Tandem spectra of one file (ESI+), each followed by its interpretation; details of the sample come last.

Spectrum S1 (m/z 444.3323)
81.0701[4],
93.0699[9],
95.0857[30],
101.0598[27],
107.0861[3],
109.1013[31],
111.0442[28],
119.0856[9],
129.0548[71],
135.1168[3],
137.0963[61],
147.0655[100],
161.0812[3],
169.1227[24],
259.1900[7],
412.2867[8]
Tentative composition C24H46NO6+. It comes off at 671 s.
Peak formulas, by exact mass: 81.0701 C6H9+ | 93.0699 C7H9+ | 95.0857 C7H11+ | 101.0598 C5H9O2+ | 109.1013 C8H13+ | 111.0442 C6H7O2+ | 119.0856 C9H11+ | 129.0548 C6H9O3+ | 137.0963 C9H13O+ | 147.0655 C6H11O4+ | 169.1227 C10H17O2+ | 259.1900 C14H27O4+ (loss of C10H19NO2)

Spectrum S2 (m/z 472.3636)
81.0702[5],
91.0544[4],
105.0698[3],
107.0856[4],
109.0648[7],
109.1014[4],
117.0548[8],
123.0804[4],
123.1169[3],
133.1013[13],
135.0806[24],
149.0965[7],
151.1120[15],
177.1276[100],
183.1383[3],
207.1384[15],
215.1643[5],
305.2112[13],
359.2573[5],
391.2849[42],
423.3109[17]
Tentative composition C26H50NO6+. It comes off at 671 s.
Peak formulas, by exact mass: 81.0702 C6H9+ | 107.0856 C8H11+ | 109.0648 C7H9O+ | 109.1014 C8H13+ | 117.0548 C5H9O3+ | 133.1013 C10H13+ | 135.0806 C9H11O+ | 149.0965 C10H13O+ | 151.1120 C10H15O+ | 177.1276 C12H17O+ | 207.1384 C13H19O2+ | 215.1643 C12H23O3+ | 359.2573 C23H35O3+ (loss of C3H15NO3) | 391.2849 C24H39O4+ (loss of C2H11NO2) | 423.3109 C25H43O5+ (loss of CH7NO)

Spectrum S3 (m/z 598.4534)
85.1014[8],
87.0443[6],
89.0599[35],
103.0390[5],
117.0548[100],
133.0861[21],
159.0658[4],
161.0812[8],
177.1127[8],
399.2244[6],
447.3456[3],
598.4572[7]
Tentatively CCCCCCCCCCCCCOCCOCCOCCOCCOCCOCCOCCOCC(=O)OC or a related isomer (C30H60O10, [M+NH4]+). Class: Carboxylic acids and derivatives. It comes off at 673 s.
Possible structures for C30H60O10 [M+NH4]+ (probability): CCCCCCCCCCCCCOCCOCCOCCOCCOCCOCCOCCOCC(=O)OC 61% | other 39%
Peak formulas, by exact mass: 85.1014 C6H13+ | 87.0443 C4H7O2+ | 89.0599 C4H9O2+ | 103.0390 C4H7O3+ | 117.0548 C5H9O3+ | 133.0861 C6H13O3+ | 159.0658 C7H11O4+ | 161.0812 C7H13O4+ | 177.1127 C8H17O4+ | 598.4572 precursor

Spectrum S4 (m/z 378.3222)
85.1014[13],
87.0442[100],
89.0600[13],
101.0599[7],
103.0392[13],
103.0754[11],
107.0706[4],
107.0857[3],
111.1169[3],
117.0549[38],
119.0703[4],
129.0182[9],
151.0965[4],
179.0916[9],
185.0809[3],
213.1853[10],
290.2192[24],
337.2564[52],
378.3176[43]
Tentative composition C20H44NO5+. It comes off at 673 s.
Peak formulas, by exact mass: 85.1014 C6H13+ | 87.0442 C4H7O2+ | 101.0599 C5H9O2+ | 103.0392 C4H7O3+ | 103.0754 C5H11O2+ | 117.0549 C5H9O3+ | 119.0703 C5H11O3+ | 151.0965 C6H15O4+ | 179.0916 C7H15O5+ (loss of C13H29N) | 378.3176 precursor

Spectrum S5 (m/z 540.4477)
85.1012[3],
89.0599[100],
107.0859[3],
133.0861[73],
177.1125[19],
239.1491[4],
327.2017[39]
Tentatively CCCCCCCCCCCCCCOCCOCCOCCOCCOCCOCCOCCO or a related isomer (C28H58O8, [M+NH4]+). Class: Organooxygen compounds. It comes off at 675 s.
Possible structures for C28H58O8 [M+NH4]+ (probability): CCCCCCCCCCCCCCOCCOCCOCCOCCOCCOCCOCCO 60% | other 40%
Peak formulas, by exact mass: 327.2017 C14H31O8+

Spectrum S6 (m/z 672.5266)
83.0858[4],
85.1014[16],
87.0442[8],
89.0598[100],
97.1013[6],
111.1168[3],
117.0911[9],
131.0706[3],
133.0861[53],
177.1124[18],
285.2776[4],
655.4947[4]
Likely formula C34H70O11 ([M+NH4]+, ion C34H74NO11+). Class: Organooxygen compounds. It comes off at 677 s.
Possible structures for C34H70O11 [M+NH4]+ (probability): CCCCCCCCCCCCCCOCCOCCOCCOCCOCCOCCOCCOCCOCCOCCO 28% | CCCCCCCCCCCCC(C)OCCOCCOCCOCCOCCOCCOCCOCCOCCOCCO (in silico) 5% | other 67%
Peak formulas, by exact mass: 83.0858 C6H11+ | 85.1014 C6H13+ | 87.0442 C4H7O2+ | 89.0598 C4H9O2+ | 97.1013 C7H13+ | 117.0911 C6H13O2+ | 133.0861 C6H13O3+ | 177.1124 C8H17O4+

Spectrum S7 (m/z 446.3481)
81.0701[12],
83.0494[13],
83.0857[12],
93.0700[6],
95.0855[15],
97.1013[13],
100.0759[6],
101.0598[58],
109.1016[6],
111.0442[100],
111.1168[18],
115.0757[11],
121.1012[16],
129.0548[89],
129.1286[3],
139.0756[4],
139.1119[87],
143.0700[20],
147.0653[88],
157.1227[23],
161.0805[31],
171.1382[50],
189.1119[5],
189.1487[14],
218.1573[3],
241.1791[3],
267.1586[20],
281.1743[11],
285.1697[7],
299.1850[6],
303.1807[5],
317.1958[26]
Tentatively 6-(2-hexadecanoyloxyethoxy)-6-oxohexanoic acid, CCCCCCCCCCCCCCCC(=O)OCCOC(=O)CCCCC(=O)O or a related isomer (C24H44O6, [M+NH4]+). Class: Fatty Acyls. It comes off at 678 s.
Peak formulas, by exact mass: 81.0701 C6H9+ | 83.0494 C5H7O+ | 83.0857 C6H11+ | 93.0700 C7H9+ | 95.0855 C7H11+ | 97.1013 C7H13+ | 101.0598 C5H9O2+ | 109.1016 C8H13+ | 111.0442 C6H7O2+ | 111.1168 C8H15+ | 115.0757 C6H11O2+ | 121.1012 C9H13+ | 129.0548 C6H9O3+ | 139.1119 C9H15O+ | 143.0700 C7H11O3+ | 147.0653 C6H11O4+ | 157.1227 C9H17O2+ | 161.0805 C7H13O4+ | 171.1382 C10H19O2+ | 189.1119 C9H17O4+ | 189.1487 C10H21O3+ | 303.1807 C15H27O6+ (loss of C9H21N) | 317.1958 C16H29O6+ (loss of C8H19N)

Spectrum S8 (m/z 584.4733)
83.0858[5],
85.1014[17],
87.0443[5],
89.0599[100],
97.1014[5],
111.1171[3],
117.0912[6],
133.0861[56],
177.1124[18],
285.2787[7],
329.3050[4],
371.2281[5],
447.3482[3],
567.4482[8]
Tentatively CCCCCCCCCCCCCCOCCOCCOCCOCCOCCOCCOCCOCCO or a related isomer (C30H62O9, [M+NH4]+). Class: Organooxygen compounds. It comes off at 678 s.
Possible structures for C30H62O9 [M+NH4]+ (probability): CCCCCCCCCCCCCCOCCOCCOCCOCCOCCOCCOCCOCCO 65% | other 35%
Peak formulas, by exact mass: 83.0858 C6H11+ | 85.1014 C6H13+ | 87.0443 C4H7O2+ | 89.0599 C4H9O2+ | 97.1014 C7H13+ | 117.0912 C6H13O2+ | 133.0861 C6H13O3+ | 177.1124 C8H17O4+ | 285.2787 C18H37O2+ | 371.2281 C16H35O9+ | 567.4482 C30H63O9+ (loss of NH3)

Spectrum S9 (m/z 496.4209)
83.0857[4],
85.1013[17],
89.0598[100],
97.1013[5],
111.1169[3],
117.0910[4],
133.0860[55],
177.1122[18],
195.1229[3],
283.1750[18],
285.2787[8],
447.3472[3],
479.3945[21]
Tentatively 3,6,9,12,15,18-Hexaoxadotriacontan-1-ol, CCCCCCCCCCCCCCOCCOCCOCCOCCOCCOCCO or a related isomer (C26H54O7, [M+NH4]+). Class: Organooxygen compounds. It comes off at 680 s.
Possible structures for C26H54O7 [M+NH4]+ (probability): 3,6,9,12,15,18-Hexaoxadotriacontan-1-ol, CCCCCCCCCCCCCCOCCOCCOCCOCCOCCOCCO 59% | other 41%
Peak formulas, by exact mass: 85.1013 C6H13+ | 97.1013 C7H13+ | 283.1750 C12H27O7+ | 479.3945 C26H55O7+ (loss of NH3)

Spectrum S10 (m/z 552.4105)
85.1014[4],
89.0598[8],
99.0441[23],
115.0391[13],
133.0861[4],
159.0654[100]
Likely formula C28H54O9 ([M+NH4]+, ion C28H58NO9+). Class: Carboxylic acids and derivatives. It comes off at 680 s.
Possible structures for C28H54O9 [M+NH4]+ (probability): CCCCCCCCCCCCCOCCOCCOCCOCCOCCOC(=O)CCC(=O)OC (in silico) 14% | CCCCCCCCCCCCCOCCOCCOCCOCCOCCOC(=O)CCCC(=O)O (in silico) 3% | other 83%
Peak formulas, by exact mass: 85.1014 C6H13+ | 89.0598 C4H9O2+ | 99.0441 C5H7O2+ | 115.0391 C5H7O3+ | 159.0654 C7H11O4+

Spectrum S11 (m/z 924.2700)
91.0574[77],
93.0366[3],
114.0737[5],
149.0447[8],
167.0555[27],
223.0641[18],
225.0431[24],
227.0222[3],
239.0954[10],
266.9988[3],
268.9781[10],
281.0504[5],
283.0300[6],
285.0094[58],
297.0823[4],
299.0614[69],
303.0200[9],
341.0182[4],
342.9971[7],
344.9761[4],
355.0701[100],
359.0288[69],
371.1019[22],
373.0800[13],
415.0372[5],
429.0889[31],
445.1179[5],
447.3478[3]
Likely siloxane background ion. It comes off at 680 s.

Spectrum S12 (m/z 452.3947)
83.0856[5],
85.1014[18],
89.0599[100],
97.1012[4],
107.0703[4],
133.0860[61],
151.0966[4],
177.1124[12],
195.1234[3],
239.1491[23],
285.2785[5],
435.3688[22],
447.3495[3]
Likely CCCCCCCCCCCCCCOCCOCCOCCOCCOCCO or a close isomer (C24H50O6, [M+NH4]+). Class: Organooxygen compounds. It comes off at 681 s.
Possible structures for C24H50O6 [M+NH4]+ (probability): CCCCCCCCCCCCCCOCCOCCOCCOCCOCCO 73% | other 27%
Peak formulas, by exact mass: 83.0856 C6H11+ | 85.1014 C6H13+ | 97.1012 C7H13+ | 151.0966 C6H15O4+ | 239.1491 C10H23O6+ | 435.3688 C24H51O6+ (loss of NH3)

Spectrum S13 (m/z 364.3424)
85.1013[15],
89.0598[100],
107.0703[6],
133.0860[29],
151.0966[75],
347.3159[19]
Tentatively 2-[2-(2-tetradecoxyethoxy)ethoxy]ethanol, CCCCCCCCCCCCCCOCCOCCOCCO or a related isomer (C20H42O4, [M+NH4]+). Class: Organooxygen compounds. It comes off at 682 s.
Possible structures for C20H42O4 [M+NH4]+ (probability): 2-[2-(2-tetradecoxyethoxy)ethoxy]ethanol, CCCCCCCCCCCCCCOCCOCCOCCO 61% | other 39%
Peak formulas, by exact mass: 85.1013 C6H13+ | 107.0703 C4H11O3+ | 151.0966 C6H15O4+ | 347.3159 C20H43O4+ (loss of NH3)

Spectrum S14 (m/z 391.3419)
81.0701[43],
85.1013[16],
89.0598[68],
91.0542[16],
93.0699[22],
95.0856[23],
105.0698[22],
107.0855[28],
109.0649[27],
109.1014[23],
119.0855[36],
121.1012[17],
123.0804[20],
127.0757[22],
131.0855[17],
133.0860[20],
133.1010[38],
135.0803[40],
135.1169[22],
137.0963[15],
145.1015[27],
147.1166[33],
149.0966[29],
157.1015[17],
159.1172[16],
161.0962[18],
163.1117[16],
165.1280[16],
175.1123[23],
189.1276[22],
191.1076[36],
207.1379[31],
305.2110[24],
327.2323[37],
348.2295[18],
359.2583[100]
Likely formula C22H46O5 ([M+H]+, ion C22H47O5+). It comes off at 682 s.
Possible structures for C22H46O5 [M+H]+ (probability): 2-[2-[2-(2-tetradecoxyethoxy)ethoxy]ethoxy]ethanol, CCCCCCCCCCCCCCOCCOCCOCCOCCO 22% | other 78%
Peak formulas, by exact mass: 81.0701 C6H9+ | 85.1013 C6H13+ | 91.0542 C7H7+ | 93.0699 C7H9+ | 95.0856 C7H11+ | 105.0698 C8H9+ | 107.0855 C8H11+ | 109.0649 C7H9O+ | 109.1014 C8H13+ | 119.0855 C9H11+ | 121.1012 C9H13+ | 123.0804 C8H11O+ | 127.0757 C7H11O2+ | 131.0855 C10H11+ | 133.1010 C10H13+ | 135.0803 C9H11O+ | 135.1169 C10H15+ | 137.0963 C9H13O+ | 145.1015 C11H13+ | 147.1166 C11H15+ | 149.0966 C10H13O+ | 159.1172 C12H15+ | 163.1117 C11H15O+ | 165.1280 C11H17O+

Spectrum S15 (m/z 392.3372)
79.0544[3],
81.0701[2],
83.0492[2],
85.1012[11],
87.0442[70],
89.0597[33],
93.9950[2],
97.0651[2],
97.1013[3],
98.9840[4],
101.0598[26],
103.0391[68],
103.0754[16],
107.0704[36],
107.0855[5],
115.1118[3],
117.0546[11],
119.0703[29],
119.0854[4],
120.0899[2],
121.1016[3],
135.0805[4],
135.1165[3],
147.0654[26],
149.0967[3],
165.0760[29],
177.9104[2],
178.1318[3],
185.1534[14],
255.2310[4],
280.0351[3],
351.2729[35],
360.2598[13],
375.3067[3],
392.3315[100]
Ranked ion formulas (unconfirmed): C21H46NO5+ 0.74. If C21H46NO5+: fragments: 185.1534 C11H21O2+, 165.0760 C6H13O5+, 149.0967 C10H13O+, 147.0654 C6H11O4+, 135.1165 C10H15+, 135.0805 C9H11O+, 121.1016 C9H13+, 119.0854 C9H11+, 119.0703 C5H11O3+, 117.0546 C5H9O3+, 107.0855 C8H11+, 107.0704 C4H11O3+, 103.0754 C5H11O2+, 103.0391 C4H7O3+, 101.0598 C5H9O2+, 97.1013 C7H13+, 87.0442 C4H7O2+, 85.1012 C6H13+. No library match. It comes off at 683 s.

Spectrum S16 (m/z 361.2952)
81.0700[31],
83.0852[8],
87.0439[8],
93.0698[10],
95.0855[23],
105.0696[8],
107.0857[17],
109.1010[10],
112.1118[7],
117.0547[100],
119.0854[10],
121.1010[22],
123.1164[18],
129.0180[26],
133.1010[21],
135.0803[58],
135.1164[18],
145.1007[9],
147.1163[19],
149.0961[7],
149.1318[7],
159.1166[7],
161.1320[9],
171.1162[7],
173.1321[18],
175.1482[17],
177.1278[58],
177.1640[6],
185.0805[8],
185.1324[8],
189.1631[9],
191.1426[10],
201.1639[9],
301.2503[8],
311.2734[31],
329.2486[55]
Tentative composition C20H41O5+. This ion alone may not settle the call. It comes off at 684 s.
Peak formulas, by exact mass: 81.0700 C6H9+ | 83.0852 C6H11+ | 87.0439 C4H7O2+ | 93.0698 C7H9+ | 95.0855 C7H11+ | 105.0696 C8H9+ | 107.0857 C8H11+ | 109.1010 C8H13+ | 117.0547 C5H9O3+ | 119.0854 C9H11+ | 121.1010 C9H13+ | 123.1164 C9H15+ | 133.1010 C10H13+ | 135.0803 C9H11O+ | 135.1164 C10H15+ | 145.1007 C11H13+ | 147.1163 C11H15+ | 149.0961 C10H13O+ | 149.1318 C11H17+ | 159.1166 C12H15+ | 161.1320 C12H17+ | 171.1162 C13H15+ (loss of C7H26O5) | 173.1321 C13H17+ (loss of C7H24O5) | 175.1482 C13H19+ (loss of C7H22O5) | 177.1278 C12H17O+ (loss of C8H24O4) | 177.1640 C13H21+ (loss of C7H20O5) | 185.1324 C14H17+ (loss of C6H24O5) | 189.1631 C14H21+ (loss of C6H20O5) | 191.1426 C13H19O+ (loss of C7H22O4)

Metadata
Source given for the study: environmental samples
Mass spectrometer: Q Exactive
Study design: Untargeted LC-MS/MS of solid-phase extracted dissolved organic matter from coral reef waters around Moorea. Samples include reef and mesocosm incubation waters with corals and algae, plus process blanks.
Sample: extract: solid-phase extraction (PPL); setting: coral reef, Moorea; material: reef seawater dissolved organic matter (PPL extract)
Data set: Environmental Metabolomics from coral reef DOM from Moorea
